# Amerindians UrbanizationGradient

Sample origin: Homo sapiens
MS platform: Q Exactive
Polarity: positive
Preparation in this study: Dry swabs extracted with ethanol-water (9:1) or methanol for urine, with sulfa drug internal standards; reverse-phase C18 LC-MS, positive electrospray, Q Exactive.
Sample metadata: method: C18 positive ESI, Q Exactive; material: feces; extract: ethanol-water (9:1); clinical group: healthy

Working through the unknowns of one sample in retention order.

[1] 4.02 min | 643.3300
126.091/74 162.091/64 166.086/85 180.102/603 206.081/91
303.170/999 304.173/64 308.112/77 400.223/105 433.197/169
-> Ion C33H47N4O9+, likely [M+H]+ of C33H46N4O9; structure open. Estimated probability 0.78.
Assigned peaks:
- 433.197 C22H29N2O7+
- 400.223 C22H30N3O4+
- 308.112 C15H18NO6+
- 303.170 C17H23N2O3+
- 206.081 C11H12NO3+
- 180.102 C10H14NO2+
- 166.086 C9H12NO2+
- 162.091 C10H12NO+
- 126.091 C7H12NO+

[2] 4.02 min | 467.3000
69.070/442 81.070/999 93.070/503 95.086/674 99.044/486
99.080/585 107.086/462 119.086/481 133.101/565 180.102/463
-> Ion formula probably C26H43O7+. Estimated probability 0.81.
Assigned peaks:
- 119.086 C9H11+
- 107.086 C8H11+
- 99.080 C6H11O+
- 99.044 C5H7O2+
- 95.086 C7H11+
- 93.070 C7H9+
- 81.070 C6H9+
- 69.070 C5H9+

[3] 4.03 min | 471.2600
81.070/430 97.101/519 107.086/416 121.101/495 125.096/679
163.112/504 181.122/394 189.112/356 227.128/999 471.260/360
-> Ion formula probably C24H39O9+. Estimated probability 0.88.
Assigned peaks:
- 471.260 precursor
- 227.128 C12H19O4+
- 189.112 C9H17O4+
- 181.122 C11H17O2+
- 163.112 C11H15O+
- 125.096 C8H13O+
- 107.086 C8H11+
- 97.101 C7H13+
- 81.070 C6H9+

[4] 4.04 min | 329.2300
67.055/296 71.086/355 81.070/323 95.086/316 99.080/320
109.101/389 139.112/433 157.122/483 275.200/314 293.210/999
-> Ion C18H33O5+, likely [M+H]+ of C18H32O5; structure open. Estimated probability 0.83.
Assigned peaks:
- 293.210 C18H29O3+ (2 H2O lost)
- 275.200 C18H27O2+ (3 H2O lost)
- 157.122 C9H17O2+
- 139.112 C9H15O+
- 109.101 C8H13+
- 99.080 C6H11O+
- 95.086 C7H11+
- 81.070 C6H9+
- 71.086 C5H11+
- 67.055 C5H7+

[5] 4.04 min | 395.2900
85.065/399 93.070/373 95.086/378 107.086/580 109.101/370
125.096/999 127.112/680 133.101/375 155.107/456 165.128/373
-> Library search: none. Ranked ion formulas (unconfirmed): C22H39N2O4+ (91% of fragment height). Fragments with one fitting formula: 109.101 C8H13+, 107.086 C8H11+, 95.086 C7H11+, 93.070 C7H9+.

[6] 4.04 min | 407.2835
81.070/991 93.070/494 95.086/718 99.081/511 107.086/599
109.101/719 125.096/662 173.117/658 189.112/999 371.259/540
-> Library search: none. Ranked ion formulas (unconfirmed): C21H43O5S+ (90% of fragment height). Fragments with one fitting formula: 109.101 C8H13+, 107.086 C8H11+, 95.086 C7H11+, 93.070 C7H9+, 81.070 C6H9+.

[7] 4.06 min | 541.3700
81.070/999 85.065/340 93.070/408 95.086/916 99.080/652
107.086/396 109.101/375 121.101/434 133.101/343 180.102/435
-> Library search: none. Ranked ion formulas (unconfirmed): C34H53O3S+ (95% of fragment height); C30H53O8+ (95% of fragment height). Fragments with one fitting formula: 109.101 C8H13+, 107.086 C8H11+, 95.086 C7H11+, 93.070 C7H9+, 81.070 C6H9+.

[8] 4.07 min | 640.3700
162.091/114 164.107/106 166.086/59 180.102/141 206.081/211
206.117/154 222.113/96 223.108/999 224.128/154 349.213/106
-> Ion formula probably C33H54NO11+. This scan alone may not settle the call. Much of the strong signal is not assigned to this ion.

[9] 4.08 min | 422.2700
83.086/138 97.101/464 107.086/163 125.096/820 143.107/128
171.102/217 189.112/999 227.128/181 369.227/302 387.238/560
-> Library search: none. No formula scored well. Fragments with one fitting formula: 107.086 C8H11+, 97.101 C7H13+, 83.086 C6H11+.

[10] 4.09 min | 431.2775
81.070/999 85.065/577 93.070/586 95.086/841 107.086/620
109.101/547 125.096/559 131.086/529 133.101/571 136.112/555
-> Ion formula probably C26H39O5+. Estimated probability 0.55.
Assigned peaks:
- 131.086 C10H11+
- 125.096 C8H13O+
- 109.101 C8H13+
- 107.086 C8H11+
- 95.086 C7H11+
- 93.070 C7H9+
- 85.065 C5H9O+
- 81.070 C6H9+

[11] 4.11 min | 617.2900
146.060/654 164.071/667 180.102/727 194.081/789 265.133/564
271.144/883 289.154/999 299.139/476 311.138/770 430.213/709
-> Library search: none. No formula scored well.

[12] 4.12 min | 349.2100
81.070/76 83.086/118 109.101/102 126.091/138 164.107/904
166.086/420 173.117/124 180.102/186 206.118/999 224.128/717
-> Ion C19H29N2O4+, likely [M+H]+ of C19H28N2O4; structure open. Estimated probability 0.76.
Assigned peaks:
- 224.128 C12H18NO3+
- 206.118 C12H16NO2+
- 180.102 C10H14NO2+
- 173.117 C9H17O3+
- 166.086 C9H12NO2+
- 164.107 C10H14NO+
- 126.091 C7H12NO+
- 109.101 C8H13+
- 83.086 C6H11+
- 81.070 C6H9+

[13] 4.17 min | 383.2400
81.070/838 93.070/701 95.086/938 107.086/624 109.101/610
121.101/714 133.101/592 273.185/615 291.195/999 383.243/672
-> Tentatively the lipid MG 18:3;O3 (C21H36O7, [M+H-H2O]+). Estimated probability 0.50.
Assigned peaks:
- 383.243 precursor
- 291.195 C18H27O3+ (C3H8O3 lost)
- 273.185 C18H25O2+
- 109.101 C8H13+
- 107.086 C8H11+
- 95.086 C7H11+
- 93.070 C7H9+
- 81.070 C6H9+

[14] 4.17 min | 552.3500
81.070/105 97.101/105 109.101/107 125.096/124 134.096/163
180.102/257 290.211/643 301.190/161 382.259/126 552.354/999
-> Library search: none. No formula scored well. Fragments with one fitting formula: 134.096 C9H12N+, 109.101 C8H13+, 97.101 C7H13+, 81.070 C6H9+.

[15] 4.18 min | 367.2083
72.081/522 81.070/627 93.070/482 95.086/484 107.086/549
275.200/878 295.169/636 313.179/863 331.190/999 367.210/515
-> Ion C18H32NaO6+, likely [M+Na]+ of C18H32O6; structure open. This scan alone may not settle the call. Estimated probability 0.72.
Assigned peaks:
- 367.210 precursor
- 107.086 C8H11+
- 95.086 C7H11+
- 93.070 C7H9+
- 81.070 C6H9+

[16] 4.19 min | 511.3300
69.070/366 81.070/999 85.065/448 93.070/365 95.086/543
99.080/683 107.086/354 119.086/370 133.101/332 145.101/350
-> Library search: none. No formula scored well. Fragments with one fitting formula: 145.101 C11H13+, 119.086 C9H11+, 107.086 C8H11+, 95.086 C7H11+, 93.070 C7H9+, 81.070 C6H9+, 69.070 C5H9+.

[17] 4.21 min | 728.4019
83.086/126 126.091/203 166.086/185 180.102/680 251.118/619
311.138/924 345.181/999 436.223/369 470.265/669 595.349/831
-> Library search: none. No formula scored well. Fragments with one fitting formula: 83.086 C6H11+.

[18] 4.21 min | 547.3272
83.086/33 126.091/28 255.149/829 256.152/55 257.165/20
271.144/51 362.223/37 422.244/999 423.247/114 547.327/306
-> Ion C32H43N4O4+, likely [M+H]+ of C32H42N4O4; structure open. Likely class: Tetrapyrroles and derivatives. Estimated probability 0.80.
Assigned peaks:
- 547.327 precursor
- 422.244 C25H32N3O3+
- 271.144 C16H19N2O2+
- 255.149 C16H19N2O+

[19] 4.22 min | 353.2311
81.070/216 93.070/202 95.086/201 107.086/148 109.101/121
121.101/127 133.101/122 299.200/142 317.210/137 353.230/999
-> Ion C20H33O5+, likely [M+H]+ of C20H32O5; structure open. This scan alone may not settle the call. Estimated probability 0.79.
Ranked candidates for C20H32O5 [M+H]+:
- 16% 15-keto Prostaglandin E1, CCCCCC(=O)C=CC1C(O)CC(=O)C1CCCCCCC(=O)O
- 11% Thromboxane A2, CCCCCC(O)C=CC1OC2CC(O2)C1CC=CCCCC(=O)O
- 3% 5-acetyl-6-formyl-9-hydroxyheptadeca-7,11-dienoic acid, CCCCCC=CCC(O)C=CC(C=O)C(CCCC(=O)O)C(C)=O
- 70% not listed
Assigned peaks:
- 353.230 precursor
- 317.210 C20H29O3+ (2 H2O lost)
- 299.200 C20H27O2+ (3 H2O lost)
- 109.101 C8H13+
- 107.086 C8H11+
- 95.086 C7H11+
- 93.070 C7H9+
- 81.070 C6H9+

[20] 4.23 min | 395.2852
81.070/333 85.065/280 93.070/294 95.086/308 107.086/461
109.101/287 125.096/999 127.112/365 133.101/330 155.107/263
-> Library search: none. No formula scored well. Fragments with one fitting formula: 109.101 C8H13+, 107.086 C8H11+, 95.086 C7H11+, 93.070 C7H9+, 81.070 C6H9+.

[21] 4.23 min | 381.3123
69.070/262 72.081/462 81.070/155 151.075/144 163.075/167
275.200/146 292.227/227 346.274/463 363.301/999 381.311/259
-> Ion formula probably C22H41N2O3+. Estimated probability 0.56.
Assigned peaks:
- 381.311 precursor
- 363.301 C22H39N2O2+ (H2O lost)
- 346.274 C22H36NO2+ (H2O + NH3 lost)
- 292.227 C18H30NO2+ (C4H11NO lost)
- 163.075 C10H11O2+
- 151.075 C9H11O2+
- 81.070 C6H9+
- 72.081 C4H10N+
- 69.070 C5H9+

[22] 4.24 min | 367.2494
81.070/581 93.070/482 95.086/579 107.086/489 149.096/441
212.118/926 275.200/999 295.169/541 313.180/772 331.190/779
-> Tentatively the lipid MG 18:4;O (C21H34O5, [M+H]+). This scan alone may not settle the call. Estimated probability 0.57.
Assigned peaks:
- 275.200 C18H27O2+ (C3H8O3 lost)
- 149.096 C10H13O+
- 107.086 C8H11+
- 95.086 C7H11+
- 93.070 C7H9+
- 81.070 C6H9+

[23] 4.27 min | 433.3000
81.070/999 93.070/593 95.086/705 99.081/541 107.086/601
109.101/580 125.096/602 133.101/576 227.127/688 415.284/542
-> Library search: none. No formula scored well. Fragments with one fitting formula: 109.101 C8H13+, 107.086 C8H11+, 95.086 C7H11+, 93.070 C7H9+, 81.070 C6H9+.

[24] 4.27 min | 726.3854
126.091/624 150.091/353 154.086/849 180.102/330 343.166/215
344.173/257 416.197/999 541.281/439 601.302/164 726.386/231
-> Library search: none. No formula scored well.

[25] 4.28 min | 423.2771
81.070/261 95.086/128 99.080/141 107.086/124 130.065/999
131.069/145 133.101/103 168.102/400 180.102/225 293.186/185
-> Ion formula probably C24H39O6+. This scan alone may not settle the call. Much of the strong signal is not assigned to this ion.

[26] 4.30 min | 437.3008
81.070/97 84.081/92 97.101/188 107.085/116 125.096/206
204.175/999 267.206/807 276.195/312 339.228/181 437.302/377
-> Ion formula probably C24H41N2O5+. Estimated probability 0.64.
Assigned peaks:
- 437.302 precursor
- 339.228 C18H31N2O4+ (C6H10O lost)
- 276.195 C17H26NO2+
- 267.206 C15H27N2O2+
- 204.175 C14H22N+
- 125.096 C8H13O+
- 107.085 C8H11+
- 97.101 C7H13+
- 84.081 C5H10N+
- 81.070 C6H9+

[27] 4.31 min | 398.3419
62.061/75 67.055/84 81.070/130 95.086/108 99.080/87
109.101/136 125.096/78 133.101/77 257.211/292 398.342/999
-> Ion formula probably C27H44NO+. This ion alone may not settle the call. Estimated probability 0.60.
Assigned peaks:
- 398.342 precursor
- 125.096 C8H13O+
- 109.101 C8H13+
- 99.080 C6H11O+
- 95.086 C7H11+
- 81.070 C6H9+
- 67.055 C5H7+
- 62.061 C2H8NO+

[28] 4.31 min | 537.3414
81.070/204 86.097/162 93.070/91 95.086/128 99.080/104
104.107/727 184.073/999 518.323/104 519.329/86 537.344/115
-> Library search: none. No formula scored well. Fragments with one fitting formula: 104.107 C5H14NO+, 95.086 C7H11+, 93.070 C7H9+, 86.097 C5H12N+, 81.070 C6H9+. Commonly read as 104.107 (choline), though other structures fit.

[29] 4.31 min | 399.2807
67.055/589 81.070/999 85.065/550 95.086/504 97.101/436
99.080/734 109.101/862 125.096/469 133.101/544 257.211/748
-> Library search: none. No formula scored well. Fragments with one fitting formula: 109.101 C8H13+, 97.101 C7H13+, 95.086 C7H11+, 81.070 C6H9+, 67.055 C5H7+.

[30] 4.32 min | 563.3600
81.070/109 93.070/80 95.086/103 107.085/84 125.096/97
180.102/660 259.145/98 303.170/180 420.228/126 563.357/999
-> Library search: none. No formula scored well. Fragments with one fitting formula: 107.085 C8H11+, 95.086 C7H11+, 93.070 C7H9+, 81.070 C6H9+.

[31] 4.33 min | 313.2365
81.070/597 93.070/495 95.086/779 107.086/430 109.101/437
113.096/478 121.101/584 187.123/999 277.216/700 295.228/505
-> The ion is C18H33O4+. Estimated probability 1.00.
Assigned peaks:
- 295.228 C18H31O3+ (H2O lost)
- 277.216 C18H29O2+ (2 H2O lost)
- 113.096 C7H13O+
- 109.101 C8H13+
- 107.086 C8H11+
- 95.086 C7H11+
- 93.070 C7H9+
- 81.070 C6H9+

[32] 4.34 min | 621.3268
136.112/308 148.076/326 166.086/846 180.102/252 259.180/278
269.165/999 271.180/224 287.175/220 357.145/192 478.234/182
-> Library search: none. Ranked ion formulas (unconfirmed): C34H45N4O7+ (100% of fragment height). Fragments with one fitting formula: 136.112 C9H14N+.

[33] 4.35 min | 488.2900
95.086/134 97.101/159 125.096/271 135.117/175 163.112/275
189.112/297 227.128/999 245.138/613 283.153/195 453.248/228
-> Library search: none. No formula scored well. Fragments with one fitting formula: 97.101 C7H13+, 95.086 C7H11+.

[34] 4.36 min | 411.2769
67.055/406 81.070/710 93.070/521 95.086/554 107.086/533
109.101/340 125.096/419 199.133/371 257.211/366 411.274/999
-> Ion formula probably C23H39O6+. This scan alone may not settle the call. Estimated probability 0.83.
Assigned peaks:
- 411.274 precursor
- 257.211 C15H29O3+
- 199.133 C11H19O3+
- 125.096 C8H13O+
- 109.101 C8H13+
- 107.086 C8H11+
- 95.086 C7H11+
- 93.070 C7H9+
- 81.070 C6H9+
- 67.055 C5H7+
